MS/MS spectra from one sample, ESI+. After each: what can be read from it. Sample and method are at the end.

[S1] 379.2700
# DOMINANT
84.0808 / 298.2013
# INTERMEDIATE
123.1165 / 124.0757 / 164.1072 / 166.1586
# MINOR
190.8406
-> By mass alone: 166.1586 C11H20N+, 164.1072 C10H14NO+, 124.0757 C7H10NO+, 123.1165 C9H15+, 84.0808 C5H10N+. Elutes at 2.9 min.

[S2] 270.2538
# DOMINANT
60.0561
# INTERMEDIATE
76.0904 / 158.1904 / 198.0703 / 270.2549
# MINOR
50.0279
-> By mass alone: 158.1904 C10H24N+. Ranked ion formulas (unconfirmed): C15H32N3O+, score 0.38. Elutes at 6.1 min.

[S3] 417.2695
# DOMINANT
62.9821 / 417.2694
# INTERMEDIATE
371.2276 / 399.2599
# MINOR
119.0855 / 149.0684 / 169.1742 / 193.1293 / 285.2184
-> Precursor loses H2O to 399.2599, C2H6O to 371.2276. By mass alone: 119.0855 C9H11+. Elutes at 5.5 min.

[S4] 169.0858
# DOMINANT
169.0862 [C9H13O3+ (precursor)]
# INTERMEDIATE
67.0550 [C5H7+] / 95.0860 [C7H11+ loss of C2H2O3] / 109.0649 [C7H9O+ loss of C2H4O2] / 123.0805 [C8H11O+ loss of CH2O2]
# MINOR
57.9878 / 63.0728 / 68.9921 / 112.0310
-> Ion C9H13O3+, likely [M+H]+ of C9H12O3; structure open. Estimated probability 0.87. Elutes at 5.1 min.
Chance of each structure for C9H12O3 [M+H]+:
  15% 2,6-dimethyl-4,8-dioxatricyclo[4.2.1.03,7]nonan-5-one, CC1C2CC3(C)C(=O)OC1C3O2
  8% 2,2,4-trimethyl-5-oxocyclopent-3-ene-1-carboxylic acid, CC1=CC(C)(C)C(C(=O)O)C1=O
  4% 2,9-dimethyl-4,8-dioxatricyclo[4.2.1.03,7]nonan-5-one, CC1C2OC3C1OC(=O)C3C2C
  73% not listed

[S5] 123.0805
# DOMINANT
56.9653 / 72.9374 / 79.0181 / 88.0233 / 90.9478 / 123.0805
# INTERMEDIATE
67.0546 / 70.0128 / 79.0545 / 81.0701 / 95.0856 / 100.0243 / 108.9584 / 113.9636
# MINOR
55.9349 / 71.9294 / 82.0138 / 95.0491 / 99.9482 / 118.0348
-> Ion C8H11O+, likely [M+H]+ of C8H10O; structure open. Much of the strong signal is not assigned to this ion. Elutes at 4.0 min.

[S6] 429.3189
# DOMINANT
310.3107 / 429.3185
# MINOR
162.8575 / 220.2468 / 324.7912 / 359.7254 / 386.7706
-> Best ion formula, uncertain: C22H46NaO6+. This scan alone may not settle the call. Elutes at 6.7 min.

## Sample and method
MS platform: Q Exactive
Study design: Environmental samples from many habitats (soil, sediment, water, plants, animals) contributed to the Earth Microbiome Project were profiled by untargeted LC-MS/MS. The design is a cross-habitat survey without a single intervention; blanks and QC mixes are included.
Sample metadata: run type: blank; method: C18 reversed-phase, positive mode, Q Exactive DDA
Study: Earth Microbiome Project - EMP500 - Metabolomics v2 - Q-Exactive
